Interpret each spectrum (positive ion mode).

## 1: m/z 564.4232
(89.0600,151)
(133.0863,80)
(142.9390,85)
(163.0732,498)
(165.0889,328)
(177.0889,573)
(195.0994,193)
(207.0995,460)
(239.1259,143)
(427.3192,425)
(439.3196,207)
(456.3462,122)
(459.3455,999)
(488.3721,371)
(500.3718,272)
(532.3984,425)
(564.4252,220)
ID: Losses from the precursor: CH4O to 532.3984. Low-mass fragments fit 133.0863 C6H13O3+, 89.0600 C4H9O2+. tR 10.6 min.

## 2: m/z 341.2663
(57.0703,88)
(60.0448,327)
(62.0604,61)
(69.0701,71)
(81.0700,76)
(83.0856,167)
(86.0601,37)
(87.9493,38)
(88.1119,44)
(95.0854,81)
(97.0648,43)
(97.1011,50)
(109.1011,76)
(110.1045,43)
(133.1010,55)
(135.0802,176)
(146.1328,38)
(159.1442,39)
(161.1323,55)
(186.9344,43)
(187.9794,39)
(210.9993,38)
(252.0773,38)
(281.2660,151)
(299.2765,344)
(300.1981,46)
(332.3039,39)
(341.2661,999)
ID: Low-mass fragments fit 133.1010 C10H13+, 109.1011 C8H13+, 97.1011 C7H13+, 95.0854 C7H11+, 88.1119 C5H14N+, 86.0601 C4H8NO+, 83.0856 C6H11+, 81.0700 C6H9+, 69.0701 C5H9+, 62.0604 C2H8NO+, 60.0448 C2H6NO+, 57.0703 C4H9+. tR 9.9 min.

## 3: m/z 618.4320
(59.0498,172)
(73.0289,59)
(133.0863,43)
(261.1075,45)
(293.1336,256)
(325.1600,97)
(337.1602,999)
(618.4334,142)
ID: Low-mass fragments fit 73.0289 C3H5O2+, 59.0498 C3H7O+. tR 10.6 min.

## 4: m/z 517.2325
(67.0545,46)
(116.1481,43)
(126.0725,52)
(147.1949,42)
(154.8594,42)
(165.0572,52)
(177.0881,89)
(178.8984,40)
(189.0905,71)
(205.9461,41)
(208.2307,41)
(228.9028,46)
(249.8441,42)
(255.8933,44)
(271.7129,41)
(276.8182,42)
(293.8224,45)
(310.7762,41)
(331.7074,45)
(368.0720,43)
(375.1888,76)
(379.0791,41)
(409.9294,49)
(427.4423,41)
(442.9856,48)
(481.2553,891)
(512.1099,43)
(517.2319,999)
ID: Losses from the precursor: HCl to 481.2553. Low-mass fragments fit 67.0545 C5H7+. tR 9.4 min.

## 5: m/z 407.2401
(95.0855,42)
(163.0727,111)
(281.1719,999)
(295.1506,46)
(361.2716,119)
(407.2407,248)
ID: Ranked ion formulas (unconfirmed): C21H36NaO6+ 0.12. tR 10.2 min.

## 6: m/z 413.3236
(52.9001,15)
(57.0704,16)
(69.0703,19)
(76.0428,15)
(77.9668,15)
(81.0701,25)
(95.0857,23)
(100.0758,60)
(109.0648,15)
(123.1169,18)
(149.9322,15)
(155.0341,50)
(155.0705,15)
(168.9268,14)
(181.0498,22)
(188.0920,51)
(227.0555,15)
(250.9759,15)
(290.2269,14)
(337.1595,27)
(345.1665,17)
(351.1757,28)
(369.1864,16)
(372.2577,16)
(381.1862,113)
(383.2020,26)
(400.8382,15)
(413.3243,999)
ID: Low-mass fragments fit 155.0705 C8H11O3+, 123.1169 C9H15+, 109.0648 C7H9O+, 100.0758 C5H10NO+, 95.0857 C7H11+, 81.0701 C6H9+, 69.0703 C5H9+, 57.0704 C4H9+. tR 10.4 min.

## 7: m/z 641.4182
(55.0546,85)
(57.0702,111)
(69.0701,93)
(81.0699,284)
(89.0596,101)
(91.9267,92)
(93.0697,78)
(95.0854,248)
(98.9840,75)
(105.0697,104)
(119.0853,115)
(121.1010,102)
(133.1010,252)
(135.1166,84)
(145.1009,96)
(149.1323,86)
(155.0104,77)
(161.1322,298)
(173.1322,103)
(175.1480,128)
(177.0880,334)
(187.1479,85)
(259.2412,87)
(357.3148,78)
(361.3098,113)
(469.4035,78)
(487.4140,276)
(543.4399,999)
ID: Losses from the precursor: H3PO4 to 543.4399. Low-mass fragments fit 173.1322 C13H17+, 161.1322 C12H17+, 149.1323 C11H17+, 145.1009 C11H13+, 135.1166 C10H15+, 133.1010 C10H13+, 121.1010 C9H13+, 119.0853 C9H11+, 105.0697 C8H9+, 95.0854 C7H11+, 93.0697 C7H9+, 89.0596 C4H9O2+, 81.0699 C6H9+, 69.0701 C5H9+, 57.0702 C4H9+, 55.0546 C4H7+. tR 10.0 min.

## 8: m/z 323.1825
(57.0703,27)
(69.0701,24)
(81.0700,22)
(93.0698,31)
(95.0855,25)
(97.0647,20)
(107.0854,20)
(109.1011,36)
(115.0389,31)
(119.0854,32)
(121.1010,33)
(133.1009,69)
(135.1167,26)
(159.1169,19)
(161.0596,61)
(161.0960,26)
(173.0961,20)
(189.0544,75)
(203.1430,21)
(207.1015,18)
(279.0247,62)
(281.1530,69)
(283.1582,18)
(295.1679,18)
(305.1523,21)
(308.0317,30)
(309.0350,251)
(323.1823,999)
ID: Low-mass fragments fit 159.1169 C12H15+, 135.1167 C10H15+, 133.1009 C10H13+, 121.1010 C9H13+, 119.0854 C9H11+, 115.0389 C5H7O3+, 109.1011 C8H13+, 107.0854 C8H11+, 95.0855 C7H11+, 93.0698 C7H9+, 81.0700 C6H9+, 69.0701 C5H9+, 57.0703 C4H9+. tR 9.0 min.

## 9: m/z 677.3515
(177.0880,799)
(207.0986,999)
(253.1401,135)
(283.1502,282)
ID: Ranked ion formulas (unconfirmed): C34H54NaO12+ 0.09. tR 9.8 min.

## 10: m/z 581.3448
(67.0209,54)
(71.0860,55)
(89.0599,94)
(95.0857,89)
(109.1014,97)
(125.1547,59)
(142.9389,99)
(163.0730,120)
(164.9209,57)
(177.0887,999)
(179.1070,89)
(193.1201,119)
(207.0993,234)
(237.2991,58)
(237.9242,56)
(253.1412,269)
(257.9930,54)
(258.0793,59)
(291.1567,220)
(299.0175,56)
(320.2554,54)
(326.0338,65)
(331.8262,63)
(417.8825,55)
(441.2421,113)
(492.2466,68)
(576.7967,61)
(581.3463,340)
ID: Low-mass fragments fit 109.1014 C8H13+, 95.0857 C7H11+, 89.0599 C4H9O2+, 71.0860 C5H11+. Ranked ion formulas (unconfirmed): C33H50NaO7+ 0.18. tR 10.3 min.

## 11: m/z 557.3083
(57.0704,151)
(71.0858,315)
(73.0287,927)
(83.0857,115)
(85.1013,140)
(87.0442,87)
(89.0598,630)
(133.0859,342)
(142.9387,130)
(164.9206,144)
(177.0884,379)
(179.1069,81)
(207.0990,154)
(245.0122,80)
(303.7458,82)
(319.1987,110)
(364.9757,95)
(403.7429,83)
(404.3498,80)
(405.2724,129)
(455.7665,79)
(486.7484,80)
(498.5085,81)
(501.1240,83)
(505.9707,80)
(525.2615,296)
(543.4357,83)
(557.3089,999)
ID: Ion C30H46NaO8+, likely [M+Na]+ of C30H46O8; structure open. tR 10.3 min.
Peak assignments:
- 57.0704: C4H9+
- 71.0858: C5H11+
- 73.0287: C3H5O2+
- 83.0857: C6H11+
- 85.1013: C6H13+
- 87.0442: C4H7O2+
- 179.1069: C11H15O2+
- 557.3089: C30H46NaO8+ (precursor)

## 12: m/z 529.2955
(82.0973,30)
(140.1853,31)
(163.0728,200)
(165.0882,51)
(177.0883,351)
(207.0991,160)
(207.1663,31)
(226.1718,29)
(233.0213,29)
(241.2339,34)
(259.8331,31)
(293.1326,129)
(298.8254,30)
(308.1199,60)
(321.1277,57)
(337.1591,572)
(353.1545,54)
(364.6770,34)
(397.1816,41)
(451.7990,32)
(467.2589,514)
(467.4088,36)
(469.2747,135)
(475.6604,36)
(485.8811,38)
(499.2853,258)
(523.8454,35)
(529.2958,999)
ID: Losses from the precursor: CH2O to 499.2853, C2H4O2 to 469.2747. tR 8.2 min.

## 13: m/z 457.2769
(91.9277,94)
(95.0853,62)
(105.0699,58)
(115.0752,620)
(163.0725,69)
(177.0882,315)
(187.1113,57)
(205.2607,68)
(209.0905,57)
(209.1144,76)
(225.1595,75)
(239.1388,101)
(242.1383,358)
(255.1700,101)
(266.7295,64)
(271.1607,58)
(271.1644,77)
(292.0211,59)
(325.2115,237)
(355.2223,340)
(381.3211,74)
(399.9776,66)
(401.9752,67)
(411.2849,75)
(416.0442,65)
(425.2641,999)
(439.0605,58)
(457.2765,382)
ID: Low-mass fragments fit 105.0699 C8H9+, 95.0853 C7H11+. tR 9.4 min.

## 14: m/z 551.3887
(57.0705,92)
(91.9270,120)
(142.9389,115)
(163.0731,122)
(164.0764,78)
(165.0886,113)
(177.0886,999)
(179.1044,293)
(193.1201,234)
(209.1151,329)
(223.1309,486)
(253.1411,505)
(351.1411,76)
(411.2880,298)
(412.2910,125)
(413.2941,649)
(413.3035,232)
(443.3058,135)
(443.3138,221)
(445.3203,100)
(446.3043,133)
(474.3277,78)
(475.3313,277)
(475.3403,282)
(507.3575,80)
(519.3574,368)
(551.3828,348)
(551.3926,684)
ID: Low-mass fragments fit 57.0705 C4H9+. tR 10.8 min.

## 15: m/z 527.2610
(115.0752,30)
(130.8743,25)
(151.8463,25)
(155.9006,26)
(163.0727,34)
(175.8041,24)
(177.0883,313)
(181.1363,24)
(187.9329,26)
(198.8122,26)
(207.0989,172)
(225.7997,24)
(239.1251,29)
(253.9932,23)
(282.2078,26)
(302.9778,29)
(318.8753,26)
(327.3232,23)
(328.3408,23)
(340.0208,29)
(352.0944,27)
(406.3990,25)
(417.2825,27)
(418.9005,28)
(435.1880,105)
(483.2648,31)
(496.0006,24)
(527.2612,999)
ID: Ion formula probably C28H40NaO8+. tR 8.9 min.
Peak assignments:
- 115.0752: C6H11O2+
- 163.0727: C8H12NaO2+
- 239.1251: C11H20NaO4+
- 527.2612: C28H40NaO8+ (precursor)

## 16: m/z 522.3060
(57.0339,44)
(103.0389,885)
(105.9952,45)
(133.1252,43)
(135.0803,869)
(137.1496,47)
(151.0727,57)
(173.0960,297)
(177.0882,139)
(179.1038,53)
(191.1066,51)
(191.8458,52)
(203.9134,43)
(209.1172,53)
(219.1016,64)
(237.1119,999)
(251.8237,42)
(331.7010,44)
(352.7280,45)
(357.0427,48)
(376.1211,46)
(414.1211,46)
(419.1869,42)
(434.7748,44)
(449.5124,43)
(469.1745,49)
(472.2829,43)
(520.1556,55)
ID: Ion C28H44NO8+, likely [M+NH4]+ of C28H40O8; structure open. tR 8.9 min.
Peak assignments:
- 57.0339: C3H5O+
- 103.0389: C4H7O3+
- 135.0803: C9H11O+
- 173.0960: C12H13O+
- 191.1066: C12H15O2+
- 209.1172: C12H17O3+
- 219.1016: C13H15O3+
- 237.1119: C13H17O4+

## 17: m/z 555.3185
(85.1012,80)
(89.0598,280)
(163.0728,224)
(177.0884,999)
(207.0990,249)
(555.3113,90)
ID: Low-mass fragments fit 89.0598 C4H9O2+, 85.1012 C6H13+. tR 9.2 min.

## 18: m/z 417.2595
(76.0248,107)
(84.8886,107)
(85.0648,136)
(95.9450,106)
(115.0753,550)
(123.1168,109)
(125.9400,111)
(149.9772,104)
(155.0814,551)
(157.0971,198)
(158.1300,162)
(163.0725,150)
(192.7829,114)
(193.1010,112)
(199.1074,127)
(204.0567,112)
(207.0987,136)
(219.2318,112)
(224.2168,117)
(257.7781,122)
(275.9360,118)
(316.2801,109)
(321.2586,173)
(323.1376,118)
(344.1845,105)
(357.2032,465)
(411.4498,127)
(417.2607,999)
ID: Low-mass fragments fit 123.1168 C9H15+, 85.0648 C5H9O+. tR 8.4 min.

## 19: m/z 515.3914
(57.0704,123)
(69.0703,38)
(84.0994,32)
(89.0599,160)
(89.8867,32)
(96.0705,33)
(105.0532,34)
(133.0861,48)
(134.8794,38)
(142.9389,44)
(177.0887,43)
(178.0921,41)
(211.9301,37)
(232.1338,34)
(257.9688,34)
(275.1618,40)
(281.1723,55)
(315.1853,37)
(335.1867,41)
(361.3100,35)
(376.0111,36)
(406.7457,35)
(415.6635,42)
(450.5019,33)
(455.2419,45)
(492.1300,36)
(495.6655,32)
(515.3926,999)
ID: Low-mass fragments fit 133.0861 C6H13O3+, 89.0599 C4H9O2+, 69.0703 C5H9+, 57.0704 C4H9+. tR 10.5 min.

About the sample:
Sample origin: Methylobacter tundripaludum
Acquired on: Q-Exactive
Preparation in this study: Q-Exactive LC-MS/MS with collision energy 15 or stepped; HPLC fractions of extract re-analysed.
Genotype: knockout
Data set: Methylobacter Natural Product Discovery
Tags: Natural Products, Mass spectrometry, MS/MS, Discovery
